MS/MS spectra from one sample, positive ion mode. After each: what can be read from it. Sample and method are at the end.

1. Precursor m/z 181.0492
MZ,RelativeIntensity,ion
65.0390,7,C5H5+
67.0546,4,C5H7+
85.0285,6,C4H5O2+ loss of C5H4O2
97.0649,4,C6H9O+ loss of C3O3
110.0363,4,C6H6O2+•
111.0442,4,C6H7O2+ loss of C3H2O2
121.1012,4,
165.1023,4,
171.0652,18,
181.0495,100,precursor
Annotation: Tentatively Syringic acid, COc1cc(C(=O)O)cc(OC)c1O (C9H10O5, [M+H-H2O]+). It comes off at 2.2 min.
Ranked candidates for C9H10O5 [M+H-H2O]+: 0.55 Syringic acid, COc1cc(C(=O)O)cc(OC)c1O; 0.05 3-Hydroxy-4,5-dimethoxybenzoic acid, COc1cc(C(=O)O)cc(O)c1OC; 0.40 something else

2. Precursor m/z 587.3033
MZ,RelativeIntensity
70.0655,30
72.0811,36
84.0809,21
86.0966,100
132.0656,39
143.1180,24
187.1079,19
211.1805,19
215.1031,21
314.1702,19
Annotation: By mass alone: 132.0656 C5H10NO3+, 86.0966 C5H12N+, 84.0809 C5H10N+, 72.0811 C4H10N+, 70.0655 C4H8N+. Commonly read as 86.0966 (leucine or isoleucine immonium), 84.0809 (lysine or pipecolate immonium), 70.0655 (proline immonium), though other structures fit. It comes off at 2.1 min.

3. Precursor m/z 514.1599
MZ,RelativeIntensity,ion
76.0218,79,C2H6NS+
130.0499,67,C5H8NO3+
148.0393,44,C8H6NO2+
172.0605,37,C7H10NO4+
179.0486,29,
189.0328,47,
229.0642,14,
247.0746,34,
275.0693,100,
350.1018,29,C12H20N3O7S+
Annotation: Ion formula probably C20H28N5O9S+. This ion alone may not settle the call. It comes off at 2.2 min.

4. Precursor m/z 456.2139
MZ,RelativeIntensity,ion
70.0654,10,C4H8N+
72.0810,11,C4H10N+
86.0965,22,C5H12N+
119.0730,22,C8H9N+•
254.1173,16,C16H16NO2+
269.1281,35,C16H17N2O2+
298.1064,11,C17H16NO4+
315.1331,100,C17H19N2O4+
316.1369,19,
428.2180,16,C23H30N3O5+ loss of CO
Annotation: Tentatively Renieramide, CC(C)CC1NC(=O)C(N)Cc2ccc(O)c(c2)Oc2ccc(cc2)CC(C(=O)O)NC1=O or a related isomer (C24H29N3O6, [M+H]+). Likely class: Carboxylic acids and derivatives. It comes off at 2.1 min.
Ranked candidates for C24H29N3O6 [M+H]+: 0.35 Renieramide, CC(C)CC1NC(=O)C(N)Cc2ccc(O)c(c2)Oc2ccc(cc2)CC(C(=O)O)NC1=O; 0.03 CCC(C)C1NC(=O)C(N)Cc2ccc(O)c(c2)Oc2ccc(cc2)CC(C(=O)O)NC1=O (in silico); 0.62 something else

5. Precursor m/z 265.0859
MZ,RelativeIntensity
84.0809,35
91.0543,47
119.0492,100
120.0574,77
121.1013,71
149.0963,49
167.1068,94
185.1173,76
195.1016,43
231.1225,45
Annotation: By mass alone: 91.0543 C7H7+, 84.0809 C5H10N+. Commonly read as 91.0543 (benzyl or tropylium), 84.0809 (lysine or pipecolate immonium), though other structures fit. It comes off at 2.2 min.

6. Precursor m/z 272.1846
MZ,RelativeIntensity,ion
67.0546,26,C5H7+
70.0655,57,C4H8N+
72.0810,48,C4H10N+
81.0700,29,C6H9+
84.0810,100,C5H10N+
86.0965,88,C5H12N+
93.0700,25,C7H9+
133.1011,40,C10H13+
147.0435,36,C9H7O2+
191.0702,33,
Annotation: Ion formula probably C14H26NO4+. A better scan would help confirm this. It comes off at 2.1 min.

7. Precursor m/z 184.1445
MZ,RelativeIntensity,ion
83.0857,3,C6H11+
84.9598,3,
100.1121,12,C6H14N+ loss of C3H4N2O
113.9638,6,
114.1278,48,C7H16N+ loss of C2H2N2O
115.1311,4,
124.0758,2,C7H10NO+ loss of C2H8N2
131.9743,2,
156.1497,12,C8H18N3+ loss of CO
184.1445,100,precursor
Annotation: Ion formula probably C9H18N3O+. It comes off at 2.0 min.
Ranked candidates for C9H17N3O [M+H]+: 0.12 CCCCCC1C(=O)N=C(N)N1C (in silico); 0.88 something else

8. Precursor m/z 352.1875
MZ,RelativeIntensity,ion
70.0655,18,C4H8N+
72.0811,53,C4H10N+
84.0810,31,C5H10N+
86.0965,26,C5H12N+
120.0809,29,C8H10N+
159.1130,100,C7H15N2O2+
166.0864,33,C9H12NO2+
187.1077,35,C8H15N2O3+
189.1234,17,C8H17N2O3+
314.9950,21,
Annotation: Tentatively Val-Ser-Phe, CC(C)C(N)C(=O)NC(CO)C(=O)NC(Cc1ccccc1)C(=O)O or a related isomer (C17H25N3O5, [M+H]+). Likely class: Polypeptides. It comes off at 2.1 min.
Ranked candidates for C17H25N3O5 [M+H]+: 0.65 Val-Ser-Phe, CC(C)C(N)C(=O)NC(CO)C(=O)NC(Cc1ccccc1)C(=O)O; 0.04 Ser-Val-Phe, CC(C)C(NC(=O)C(N)CO)C(=O)NC(Cc1ccccc1)C(=O)O; 0.31 something else

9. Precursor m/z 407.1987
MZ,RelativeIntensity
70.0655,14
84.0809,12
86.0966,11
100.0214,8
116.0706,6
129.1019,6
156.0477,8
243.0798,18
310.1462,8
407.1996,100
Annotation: By mass alone: 116.0706 C5H10NO2+, 86.0966 C5H12N+, 84.0809 C5H10N+, 70.0655 C4H8N+. Commonly read as 86.0966 (leucine or isoleucine immonium), 84.0809 (lysine or pipecolate immonium), 70.0655 (proline immonium), though other structures fit. Formula candidates: C21H31N2O4S+ (90% of fragment height). It comes off at 2.0 min.

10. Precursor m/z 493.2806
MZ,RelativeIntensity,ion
98.0964,20,C6H12N+
100.0757,11,C5H10NO+
112.1121,11,C7H14N+
119.0492,17,C8H7O+
120.0572,12,C8H8O+•
155.1179,40,C8H15N2O+
229.2023,18,C11H25N4O+
251.0701,23,C16H11O3+
265.0856,56,C17H13O3+
493.2809,100,precursor
Annotation: Tentatively O=C1C2c3cc(ccc3OC2c2ccc(O)cc2)C2CC(O)=NCCCN1CCCCNCCCN2 or a related isomer (C28H36N4O4, [M+H]+). Likely class: 2-arylbenzofuran flavonoids. It comes off at 2.1 min.
Ranked candidates for C28H36N4O4 [M+H]+: 0.35 O=C1C2c3cc(ccc3OC2c2ccc(O)cc2)C2CC(O)=NCCCN1CCCCNCCCN2; 0.12 O=C1CC2NCCCNCCCCN(CCCN1)C(=O)C=Cc1ccc(O)c(c1)Oc1ccc2cc1; 0.11 O=C1CC2NCCCNCCCCN(CCCN1)C(=O)C1c3c(cccc32)OC1c1ccc(O)cc1; 0.06 O=C1CC2NCCCCNCCCN(CCCN1)C(=O)C1c3cc2ccc3OC1c1ccc(O)cc1; 0.36 something else

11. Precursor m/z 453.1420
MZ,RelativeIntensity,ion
84.0446,6,C4H6NO+
130.0499,33,C5H8NO3+
143.0275,14,C5H7N2OS+
145.0608,8,C5H9N2O3+
179.0815,7,C9H11N2O2+
188.0706,5,C11H10NO2+
189.0329,100,
190.0360,6,
233.0921,10,C12H13N2O3+
282.0902,7,C12H16N3O3S+
Annotation: Likely formula C19H24N4O7S ([M+H]+, ion C19H25N4O7S+). It comes off at 2.2 min.
Ranked candidates for C19H24N4O7S [M+H]+: 0.18 CC(=O)NC(CCC(=O)NC(CSC=Nc1ccccc1)C(=O)NCC(=O)O)C(=O)O (in silico); 0.82 something else

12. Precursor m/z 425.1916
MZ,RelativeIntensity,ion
70.0655,24,C4H8N+
72.0811,9,C4H10N+
84.0809,7,C5H10N+
86.0965,10,C5H12N+
116.0707,10,C5H10NO2+
147.0916,24,C9H11N2+
213.1234,21,C10H17N2O3+
363.1919,8,C19H27N2O5+ loss of CH2O3
365.1713,14,C18H25N2O6+ loss of C2H4O2
425.1919,100,precursor
Annotation: Ion formula probably C20H29N2O8+. It comes off at 2.1 min.

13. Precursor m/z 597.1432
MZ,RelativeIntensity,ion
70.0654,4,
86.0966,4,
91.0543,5,C7H7+
119.0492,15,C8H7O+
147.0441,20,C9H7O2+
175.0391,62,C10H7O3+
176.0425,7,
181.0495,9,C9H9O4+
207.0653,100,C11H11O4+
208.0687,11,
Annotation: Ion formula probably C26H29O16+. Likely class: Organooxygen compounds. It comes off at 2.2 min.

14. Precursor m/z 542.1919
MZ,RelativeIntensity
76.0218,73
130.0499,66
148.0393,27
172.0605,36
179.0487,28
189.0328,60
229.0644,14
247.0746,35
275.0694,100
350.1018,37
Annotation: By mass alone: 130.0499 C5H8NO3+. It comes off at 2.2 min.

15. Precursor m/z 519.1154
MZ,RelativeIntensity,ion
184.0040,12,
194.0424,22,C7H9NNaO4+
201.0635,17,C9H10N2NaO2+
297.0511,12,
304.0720,69,
305.0748,10,
315.0616,14,
338.0956,10,
475.1258,100,C19H24N4NaO7S+ loss of CO2
476.1286,26,
Annotation: Likely formula C20H24N4O9S ([M+Na]+, ion C20H24N4NaO9S+). This ion alone may not settle the call. It comes off at 2.1 min.

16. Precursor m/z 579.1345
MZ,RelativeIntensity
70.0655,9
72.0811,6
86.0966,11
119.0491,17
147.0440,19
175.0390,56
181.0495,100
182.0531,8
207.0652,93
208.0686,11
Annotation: By mass alone: 86.0966 C5H12N+, 72.0811 C4H10N+, 70.0655 C4H8N+. It comes off at 2.2 min.

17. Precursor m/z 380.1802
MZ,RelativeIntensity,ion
70.0655,19,C4H8N+
72.0811,36,C4H10N+
84.0809,26,C5H10N+
120.0808,53,C8H10N+
166.0863,24,C9H12NO2+
187.1077,100,C8H15N2O3+
235.1081,24,C12H15N2O3+
271.1692,18,C16H21N3O+•
317.1752,28,C17H23N3O3+•
380.1765,37,
Annotation: Likely Asp-Val-Phe, CC(C)C(NC(=O)C(N)CC(=O)O)C(=O)NC(Cc1ccccc1)C(=O)O or a close isomer (C18H25N3O6, [M+H]+). It comes off at 2.1 min.
Ranked candidates for C18H25N3O6 [M+H]+: 0.72 Asp-Val-Phe, CC(C)C(NC(=O)C(N)CC(=O)O)C(=O)NC(Cc1ccccc1)C(=O)O; 0.28 something else

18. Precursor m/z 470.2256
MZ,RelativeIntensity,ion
72.0811,39,C4H10N+
163.0390,66,C9H7O3+
213.1234,9,C10H17N2O3+
220.0970,100,C12H14NO3+
221.1004,13,
237.1232,14,C12H17N2O3+
291.1693,25,C16H23N2O3+
308.1962,81,C16H26N3O3+
309.1994,15,
470.2283,30,precursor
Annotation: Tentatively NCCCN(CCCCNC(=O)C=Cc1ccc(O)c(O)c1)C(=O)C=Cc1ccc(O)c(O)c1 or a related isomer (C25H31N3O6, [M+H]+). It comes off at 2.1 min.
Ranked candidates for C25H31N3O6 [M+H]+: 0.30 Di-caffeoyl-spermidine, O=C(C=Cc1ccc(O)c(O)c1)NCCCCNCCCNC(=O)C=Cc1ccc(O)c(O)c1; 0.11 NCCCCN(CCCNC(=O)C=Cc1ccc(O)c(O)c1)C(=O)C=Cc1ccc(O)c(O)c1; 0.06 NCCCN(CCCCNC(=O)C=Cc1ccc(O)c(O)c1)C(=O)C=Cc1ccc(O)c(O)c1; 0.53 something else

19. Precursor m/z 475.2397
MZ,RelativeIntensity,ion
70.0655,28,C4H8N+
72.0811,18,C4H10N+
84.0809,25,C5H10N+
86.0966,74,C5H12N+
116.0705,14,C5H10NO2+
201.1234,15,C9H17N2O3+
221.0810,100,
229.1182,12,C10H17N2O4+
230.0269,13,C3H8N3O9+
417.1544,12,
Annotation: Likely formula C20H34N4O9 ([M+H]+, ion C20H35N4O9+). A better scan would help confirm this. It comes off at 2.1 min.

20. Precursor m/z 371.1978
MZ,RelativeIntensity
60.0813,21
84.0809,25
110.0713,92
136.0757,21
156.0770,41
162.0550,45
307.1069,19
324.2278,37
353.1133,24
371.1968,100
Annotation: By mass alone: 84.0809 C5H10N+, 60.0813 C3H10N+. Commonly read as 84.0809 (lysine or pipecolate immonium), though other structures fit. It comes off at 2.0 min.

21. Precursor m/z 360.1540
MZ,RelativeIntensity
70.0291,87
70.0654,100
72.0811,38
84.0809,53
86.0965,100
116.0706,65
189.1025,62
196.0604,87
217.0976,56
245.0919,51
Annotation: By mass alone: 116.0706 C5H10NO2+, 86.0965 C5H12N+, 84.0809 C5H10N+, 72.0811 C4H10N+, 70.0654 C4H8N+, 70.0291 C3H4NO+. Commonly read as 86.0965 (leucine or isoleucine immonium), 84.0809 (lysine or pipecolate immonium), 70.0654 (proline immonium), though other structures fit. Formula candidates: C18H22N3O5+ (100% of fragment height). It comes off at 2.1 min.

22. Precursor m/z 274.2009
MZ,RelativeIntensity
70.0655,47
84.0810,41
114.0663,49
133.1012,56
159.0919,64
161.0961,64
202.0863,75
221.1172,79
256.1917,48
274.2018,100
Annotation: Neutral losses: H2O to 256.1917. By mass alone: 84.0810 C5H10N+, 70.0655 C4H8N+. Commonly read as 84.0810 (lysine or pipecolate immonium), 70.0655 (proline immonium), though other structures fit. It comes off at 2.1 min.

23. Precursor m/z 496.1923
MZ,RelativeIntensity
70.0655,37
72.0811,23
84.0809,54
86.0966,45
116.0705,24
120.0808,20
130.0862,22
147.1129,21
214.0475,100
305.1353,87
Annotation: By mass alone: 120.0808 C8H10N+, 116.0705 C5H10NO2+, 86.0966 C5H12N+, 84.0809 C5H10N+, 72.0811 C4H10N+, 70.0655 C4H8N+. Commonly read as 120.0808 (phenylalanine immonium), 86.0966 (leucine or isoleucine immonium), 84.0809 (lysine or pipecolate immonium), though other structures fit. It comes off at 2.0 min.

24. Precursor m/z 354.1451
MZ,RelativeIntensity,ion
70.0655,32,C4H8N+
84.0809,52,C5H10N+
130.0652,60,C9H8N+
150.0550,100,C8H8NO2+
152.0707,82,C8H10NO2+
225.0871,56,C10H13N2O4+
275.1175,38,C18H15N2O+ loss of CH5NO3
281.1279,69,C17H17N2O2+ loss of C2H3NO2
310.1538,34,C18H20N3O2+ loss of CO2
354.1450,43,precursor
Annotation: Likely formula C19H19N3O4 ([M+H]+, ion C19H20N3O4+). It comes off at 2.1 min.
Ranked candidates for C19H19N3O4 [M+H]+: 0.46 Cc1ncc(CO)c(C2NC(C(=O)O)Cc3c2[nH]c2ccccc32)c1O; 0.09 Cc1ncc(CO)c(C=NC(Cc2c[nH]c3ccccc23)C(=O)O)c1O; 0.03 O=C(O)C1=CC(=CC=NC(Cc2c[nH]c3ccccc23)C(=O)O)CCN1; 0.42 something else

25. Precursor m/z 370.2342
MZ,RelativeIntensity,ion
70.0655,6,C4H8N+
84.0809,9,C5H10N+
86.0965,7,C5H12N+
95.0604,6,C5H7N2+
110.0713,51,C5H8N3+
112.0869,5,C5H10N3+
156.0769,22,C6H10N3O2+
324.2279,20,C17H30N3O3+ loss of CH2O2
325.2335,4,
370.2340,100,precursor
Annotation: Ion formula probably C18H32N3O5+. A better scan would help confirm this. It comes off at 2.1 min.

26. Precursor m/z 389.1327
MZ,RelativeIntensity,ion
70.0655,5,C4H8N+
84.0809,9,C5H10N+
86.0966,10,C5H12N+
116.0706,5,C5H10NO2+
133.1011,5,C10H13+
164.0343,43,C8H6NO3+
175.1116,5,C12H15O+
178.0499,8,C9H8NO3+
224.0556,100,C10H10NO5+
225.0589,11,
Annotation: Likely formula C19H20N2O7 ([M+H]+, ion C19H21N2O7+). Likely class: Carboxylic acids and derivatives. It comes off at 2.1 min.

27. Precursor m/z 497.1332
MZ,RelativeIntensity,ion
76.0218,100,C2H6NS+
130.0499,96,C5H8NO3+
148.0393,54,C8H6NO2+
162.0222,15,C5H8NO3S+
172.0605,41,C7H10NO4+
179.0486,28,
189.0328,41,
229.0642,15,
247.0746,37,
275.0693,88,
Annotation: Likely formula C20H24N4O9S ([M+H]+, ion C20H25N4O9S+). Likely class: Carboxylic acids and derivatives. It comes off at 2.1 min.

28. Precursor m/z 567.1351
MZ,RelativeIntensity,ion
117.0334,5,C8H5O+
145.0284,41,C9H5O2+
146.0317,3,
177.0546,100,C10H9O3+
178.0580,10,
181.0494,19,C9H9O4+
Annotation: Ion formula probably C25H27O15+. It comes off at 2.2 min.
Ranked candidates for C25H26O15 [M+H]+: 0.13 COc1cc(C=CC(=O)OC(C(=O)O)C(O)C(O)C(OC(=O)c2cc(OC)c(O)c(OC)c2)C(=O)O)ccc1O (in silico); 0.87 something else

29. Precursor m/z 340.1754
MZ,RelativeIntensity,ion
70.0654,14,C4H8N+
84.0809,11,C5H10N+
85.0285,100,C4H5O2+
86.0965,13,C5H12N+
105.0700,13,C8H9+
133.0648,25,C9H9O+
137.0234,12,C7H5O3+
151.0754,11,C9H11O2+
235.0963,11,C13H15O4+
340.1754,42,precursor
Annotation: A weak lead: CAR 10:4;O2, C17H25NO6, [M+H]+. It comes off at 2.1 min.

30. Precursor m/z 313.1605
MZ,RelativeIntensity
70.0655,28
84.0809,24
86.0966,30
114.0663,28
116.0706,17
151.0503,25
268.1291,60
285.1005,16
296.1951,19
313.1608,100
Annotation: By mass alone: 116.0706 C5H10NO2+, 86.0966 C5H12N+, 84.0809 C5H10N+, 70.0655 C4H8N+. Commonly read as 86.0966 (leucine or isoleucine immonium), 84.0809 (lysine or pipecolate immonium), 70.0655 (proline immonium), though other structures fit. It comes off at 2.1 min.

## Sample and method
Organism or sample type: Mus musculus
Mass spectrometer: Q Exactive
Preparation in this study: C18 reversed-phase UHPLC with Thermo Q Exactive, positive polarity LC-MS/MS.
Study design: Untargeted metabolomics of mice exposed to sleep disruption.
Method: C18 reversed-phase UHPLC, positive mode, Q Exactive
Strain: C57BL/6N
Treatment: sleep disruption (group not specified)
Data set: ONR MouseStudy
